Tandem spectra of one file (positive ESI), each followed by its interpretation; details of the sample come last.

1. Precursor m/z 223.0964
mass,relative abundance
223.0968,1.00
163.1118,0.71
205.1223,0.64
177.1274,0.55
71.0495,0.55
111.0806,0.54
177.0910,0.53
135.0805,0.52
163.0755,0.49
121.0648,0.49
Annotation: Ion C12H15O4+, likely [M+H]+ of C12H14O4; structure open. Retention time: 2.1 min.
Peak assignments: 223.0968: C12H15O4+ (precursor); 177.0910: C11H13O2+ (CH2O2 lost); 163.0755: C10H11O2+ (C2H4O2 lost); 135.0805: C9H11O+ (C3H4O3 lost); 121.0648: C8H9O+; 111.0806: C7H11O+; 71.0495: C4H7O+

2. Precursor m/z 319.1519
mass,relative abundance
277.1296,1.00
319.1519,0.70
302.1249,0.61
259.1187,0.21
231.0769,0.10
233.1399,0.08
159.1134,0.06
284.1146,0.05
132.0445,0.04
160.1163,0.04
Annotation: Tentative composition C14H19N6O3+. Retention time: 2.0 min.
Peak assignments: 319.1519: C14H19N6O3+ (precursor); 302.1249: C14H16N5O3+ (NH3 lost); 284.1146: C14H14N5O2+ (H2O + NH3 lost); 277.1296: C13H17N4O3+ (CH2N2 lost); 259.1187: C13H15N4O2+ (CH4N2O lost); 233.1399: C12H17N4O+ (C2H2N2O2 lost); 231.0769: C12H11N2O3+ (C2H8N4 lost); 159.1134: C7H15N2O2+; 132.0445: C8H6NO+

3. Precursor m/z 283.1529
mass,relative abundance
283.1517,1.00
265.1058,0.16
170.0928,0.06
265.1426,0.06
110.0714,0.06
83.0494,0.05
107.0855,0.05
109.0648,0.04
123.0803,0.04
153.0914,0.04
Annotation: Mass differences fit H2O to 265.1426. Low-mass fragments fit 170.0928 C7H12N3O2+, 153.0914 C9H13O2+, 123.0803 C8H11O+, 110.0714 C5H8N3+, 109.0648 C7H9O+, 107.0855 C8H11+, 83.0494 C5H7O+. Often a marker: 110.0714 (histidine immonium); isomers are possible. Retention time: 2.0 min.

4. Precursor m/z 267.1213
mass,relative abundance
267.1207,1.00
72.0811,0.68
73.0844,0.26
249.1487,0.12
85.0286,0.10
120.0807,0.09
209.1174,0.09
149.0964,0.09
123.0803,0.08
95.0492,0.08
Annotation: Low-mass fragments fit 149.0964 C10H13O+, 123.0803 C8H11O+, 120.0807 C8H10N+, 95.0492 C6H7O+, 85.0286 C4H5O2+, 72.0811 C4H10N+. Retention time: 2.0 min.

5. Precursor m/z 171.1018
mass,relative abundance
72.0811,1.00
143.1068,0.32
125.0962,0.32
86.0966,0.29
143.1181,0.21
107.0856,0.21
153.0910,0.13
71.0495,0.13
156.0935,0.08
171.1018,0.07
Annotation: Mass differences fit H2O to 153.0910, CO to 143.1068, CH2O2 to 125.0962, CH2O2 + H2O to 107.0856. Low-mass fragments fit 153.0910 C9H13O2+, 143.1068 C8H15O2+, 125.0962 C8H13O+, 107.0856 C8H11+, 71.0495 C4H7O+. Retention time: 2.2 min.

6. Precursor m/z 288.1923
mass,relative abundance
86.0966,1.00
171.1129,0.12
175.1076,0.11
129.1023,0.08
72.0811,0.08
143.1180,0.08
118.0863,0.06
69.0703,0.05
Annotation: [M+H]+ of C13H25N3O4; a weak lead is Ile-Gly-Val, CCC(C)C(N)C(=O)NCC(=O)NC(C(=O)O)C(C)C or something close to it. Class: Polypeptides. Retention time: 2.1 min.
Peak assignments: 175.1076: C7H15N2O3+; 171.1129: C8H15N2O2+; 143.1180: C7H15N2O+; 129.1023: C6H13N2O+; 118.0863: C5H12NO2+; 86.0966: C5H12N+; 72.0811: C4H10N+; 69.0703: C5H9+
Candidates for C13H25N3O4 [M+H]+, with the chance of each: Ile-Gly-Val, CCC(C)C(N)C(=O)NCC(=O)NC(C(=O)O)C(C)C, p=57%; Leu-Gly-Val, CC(C)CC(N)C(=O)NCC(=O)NC(C(=O)O)C(C)C, p=6%; none of these, p=37%

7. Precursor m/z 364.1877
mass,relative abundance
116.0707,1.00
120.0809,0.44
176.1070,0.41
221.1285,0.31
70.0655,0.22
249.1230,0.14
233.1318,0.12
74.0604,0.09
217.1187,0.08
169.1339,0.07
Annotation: Likely Phe-Thr-Pro, CC(O)C(NC(=O)C(N)Cc1ccccc1)C(=O)N1CCCC1C(=O)O or a close isomer (C18H25N3O5, [M+H]+). Class: Carboxylic acids and derivatives. Retention time: 2.0 min.
Peak assignments: 249.1230: C13H17N2O3+; 221.1285: C12H17N2O2+; 217.1187: C9H17N2O4+; 176.1070: C11H14NO+; 169.1339: C9H17N2O+; 120.0809: C8H10N+; 116.0707: C5H10NO2+; 74.0604: C3H8NO+; 70.0655: C4H8N+
Candidates for C18H25N3O5 [M+H]+, with the chance of each: Phe-Thr-Pro, CC(O)C(NC(=O)C(N)Cc1ccccc1)C(=O)N1CCCC1C(=O)O, p=74%; none of these, p=26%

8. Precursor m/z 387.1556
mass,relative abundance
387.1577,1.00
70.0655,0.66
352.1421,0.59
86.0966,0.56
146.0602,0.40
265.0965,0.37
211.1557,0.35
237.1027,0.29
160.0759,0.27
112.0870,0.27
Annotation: Low-mass fragments fit 112.0870 C5H10N3+, 86.0966 C5H12N+, 70.0655 C4H8N+. Often a marker: 86.0966 (leucine or isoleucine immonium), 70.0655 (proline immonium); isomers are possible. Retention time: 2.1 min.

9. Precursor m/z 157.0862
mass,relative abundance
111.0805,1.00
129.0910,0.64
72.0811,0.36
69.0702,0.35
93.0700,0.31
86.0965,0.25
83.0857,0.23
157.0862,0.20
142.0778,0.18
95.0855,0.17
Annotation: Mass differences fit CO to 129.0910, CH2O2 to 111.0805, CH2O2 + H2O to 93.0700, C2H2O3 to 83.0857. Low-mass fragments fit 129.0910 C7H13O2+, 111.0805 C7H11O+, 95.0855 C7H11+, 93.0700 C7H9+, 83.0857 C6H11+, 69.0702 C5H9+. Retention time: 2.0 min.

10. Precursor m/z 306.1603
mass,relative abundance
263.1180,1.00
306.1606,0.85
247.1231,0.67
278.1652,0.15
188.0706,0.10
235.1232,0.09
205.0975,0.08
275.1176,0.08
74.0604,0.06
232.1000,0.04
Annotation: Ion C19H20N3O+, likely [M+H]+ of C19H19N3O; structure open. Retention time: 2.0 min.
Peak assignments: 306.1606: C19H20N3O+ (precursor); 278.1652: C18H20N3+ (CO lost); 275.1176: C18H15N2O+ (CH5N lost); 263.1180: C17H15N2O+ (C2H5N lost); 247.1231: C17H15N2+ (C2H5NO lost); 235.1232: C16H15N2+ (C3H5NO lost); 74.0604: C3H8NO+

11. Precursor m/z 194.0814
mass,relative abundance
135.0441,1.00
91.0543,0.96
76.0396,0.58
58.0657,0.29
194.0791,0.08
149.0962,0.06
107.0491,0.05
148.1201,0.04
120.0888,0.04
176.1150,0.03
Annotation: [M+H]+ of C10H11NO3, probably Phenylacetylglycine, O=C(O)CNC(=O)Cc1ccccc1. Class: Carboxylic acids and derivatives. Retention time: 2.0 min.
Peak assignments: 194.0791: C10H12NO3+ (precursor); 135.0441: C8H7O2+ (C2H5NO lost); 107.0491: C7H7O+ (C3H5NO2 lost); 91.0543: C7H7+ benzyl/tropylium; 76.0396: C2H6NO2+; 58.0657: C3H8N+
Candidates for C10H11NO3 [M+H]+, with the chance of each: Phenylacetylglycine, O=C(O)CNC(=O)Cc1ccccc1, p=90%; none of these, p=10%

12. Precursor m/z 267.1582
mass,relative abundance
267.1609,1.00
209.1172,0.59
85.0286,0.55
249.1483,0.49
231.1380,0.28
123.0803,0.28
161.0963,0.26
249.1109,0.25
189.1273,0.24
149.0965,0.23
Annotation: Mass differences fit H2O to 249.1483, 2 H2O to 231.1380. Low-mass fragments fit 149.0965 C10H13O+, 123.0803 C8H11O+, 85.0286 C4H5O2+. Retention time: 2.1 min.

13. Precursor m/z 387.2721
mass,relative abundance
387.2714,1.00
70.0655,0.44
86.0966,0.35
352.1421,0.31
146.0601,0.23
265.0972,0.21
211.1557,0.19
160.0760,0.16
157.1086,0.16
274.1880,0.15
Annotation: Tentative composition C17H35N6O4+. Retention time: 2.1 min.
Peak assignments: 387.2714: C17H35N6O4+ (precursor); 274.1880: C11H24N5O3+; 211.1557: C10H19N4O+; 160.0760: C10H10NO+; 157.1086: C6H13N4O+; 146.0601: C9H8NO+; 86.0966: C5H12N+; 70.0655: C4H8N+
Candidates for C17H34N6O4 [M+H]+, with the chance of each: Arg-Val-Ile, CCC(C)C(NC(=O)C(NC(=O)C(N)CCCN=C(N)N)C(C)C)C(=O)O, p=14%; Val-Arg-Ile, CCC(C)C(NC(=O)C(CCCN=C(N)N)NC(=O)C(N)C(C)C)C(=O)O, p=11%; Ile-Arg-Val, CCC(C)C(N)C(=O)NC(CCCN=C(N)N)C(=O)NC(C(=O)O)C(C)C, p=11%; Arg-Ile-Val, CCC(C)C(NC(=O)C(N)CCCN=C(N)N)C(=O)NC(C(=O)O)C(C)C, p=8%; none of these, p=56%

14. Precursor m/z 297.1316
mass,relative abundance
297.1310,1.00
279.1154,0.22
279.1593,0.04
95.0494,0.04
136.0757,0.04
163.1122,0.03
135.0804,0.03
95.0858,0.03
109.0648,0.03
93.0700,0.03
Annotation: Tentative composition C13H22NaO6+. A better scan would help confirm this. Retention time: 2.1 min.

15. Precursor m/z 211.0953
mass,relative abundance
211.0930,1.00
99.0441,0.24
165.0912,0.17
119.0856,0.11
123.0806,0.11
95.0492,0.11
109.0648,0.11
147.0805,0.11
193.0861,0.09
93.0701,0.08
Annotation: Low-mass fragments fit 165.0912 C10H13O2+, 123.0806 C8H11O+, 119.0856 C9H11+, 109.0648 C7H9O+, 99.0441 C5H7O2+, 95.0492 C6H7O+, 93.0701 C7H9+. Retention time: 2.1 min.

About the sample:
Source given for the study: environmental samples
MS platform: Q Exactive
Study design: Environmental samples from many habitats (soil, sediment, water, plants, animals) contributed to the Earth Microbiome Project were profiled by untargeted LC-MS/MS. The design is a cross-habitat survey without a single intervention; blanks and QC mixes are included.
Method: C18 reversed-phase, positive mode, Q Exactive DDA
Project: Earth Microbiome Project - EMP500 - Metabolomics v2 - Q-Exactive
